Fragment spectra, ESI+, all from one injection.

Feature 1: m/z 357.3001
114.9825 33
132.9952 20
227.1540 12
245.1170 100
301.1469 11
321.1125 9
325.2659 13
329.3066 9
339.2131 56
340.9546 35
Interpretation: The ion is C21H41O4+. This scan alone may not settle the call. Some main peaks are unassigned, so the spectrum may be mixed. RT = 930 s

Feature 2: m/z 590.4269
121.0648 65 C8H9O+
133.0859 100
135.0805 15 C9H11O+
147.0805 31 C10H11O+
149.0959 19 C10H13O+
165.0908 43 C10H13O2+
177.1122 13
209.1167 11 C12H17O3+
247.2055 76 C17H27O+
291.2314 59 C19H31O2+
Interpretation: [M+NH4]+ of C31H56O9; a weak lead is CCCCCCCCCc1ccc(OCCOCCOCCOCCOCCOCCOCCOCCO)cc1 or something close to it. Estimated probability 0.52. RT = 931 s.
Structure candidates for C31H56O9 [M+NH4]+, most likely first: 0.33 CCCCCCCCCc1ccc(OCCOCCOCCOCCOCCOCCOCCOCCO)cc1 | 0.04 CCC(C)CCC(CC)c1ccc(OCCOCCOCCOCCOCCOCCOCCOCCO)cc1 | 0.04 CCCCCCC(C)(C)c1ccc(OCCOCCOCCOCCOCCOCCOCCOCCO)cc1 | 0.03 CCCCC(CCCC)c1ccc(OCCOCCOCCOCCOCCOCCOCCOCCO)cc1 | 0.56 not listed

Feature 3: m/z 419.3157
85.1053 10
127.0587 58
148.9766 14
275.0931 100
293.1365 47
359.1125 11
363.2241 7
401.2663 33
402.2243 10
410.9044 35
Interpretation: The ion is C26H43O4+. This scan alone may not settle the call. Some main peaks are unassigned, so the spectrum may be mixed. RT = 940 s

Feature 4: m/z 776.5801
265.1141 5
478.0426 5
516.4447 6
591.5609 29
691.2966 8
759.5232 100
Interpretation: Tentative composition C42H83NO9P+. This scan alone may not settle the call. Some main peaks are unassigned, so the spectrum may be mixed. RT = 949 s

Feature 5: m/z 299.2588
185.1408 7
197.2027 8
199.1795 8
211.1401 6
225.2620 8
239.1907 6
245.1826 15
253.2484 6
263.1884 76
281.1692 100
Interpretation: The ion is C18H35O3+. This scan alone may not settle the call. Some main peaks are unassigned, so the spectrum may be mixed. RT = 952 s

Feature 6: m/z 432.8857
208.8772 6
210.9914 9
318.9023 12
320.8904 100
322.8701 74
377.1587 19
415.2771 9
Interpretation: Likely inorganic or metal-containing ion. This scan alone may not settle the call. Estimated probability 0.78. RT = 963 s

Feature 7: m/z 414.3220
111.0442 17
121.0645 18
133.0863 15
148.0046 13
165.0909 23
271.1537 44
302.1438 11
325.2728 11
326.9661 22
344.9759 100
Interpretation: By mass alone: 133.0863 C6H13O3+, 111.0442 C6H7O2+. Often a marker: 133.0863 (polyethylene glycol unit); isomers are possible. No confident formula. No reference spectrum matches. RT = 964 s

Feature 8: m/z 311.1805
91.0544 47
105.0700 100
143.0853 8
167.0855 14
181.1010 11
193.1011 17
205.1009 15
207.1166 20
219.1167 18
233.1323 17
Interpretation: Neutral losses: C6H6 to 233.1323. Candidate ion formulas, none certain: C24H23+ (94% of fragment height). If C24H23+: assigned ions: 233.1323 C18H17+, 219.1167 C17H15+, 207.1166 C16H15+, 205.1009 C16H13+, 193.1011 C15H13+, 181.1010 C14H13+, 167.0855 C13H11+, 143.0853 C11H11+, 105.0700 C8H9+, 91.0544 C7H7+. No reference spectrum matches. RT = 969 s

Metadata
Organism or sample type: Homo sapiens
Instrument: LTQ Orbitrap Velos
Preparation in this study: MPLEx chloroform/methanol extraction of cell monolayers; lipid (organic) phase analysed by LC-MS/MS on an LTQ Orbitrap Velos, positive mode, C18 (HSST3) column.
Time: 0 h
Method: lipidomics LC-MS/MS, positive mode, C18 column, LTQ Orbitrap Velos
Strain: Calu-3
Material: cultured lung cells, lipid extract
Treatment: mock infection
Extract: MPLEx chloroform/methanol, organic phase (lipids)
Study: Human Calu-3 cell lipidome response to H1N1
Tags: omics, lipidomics, H7N9
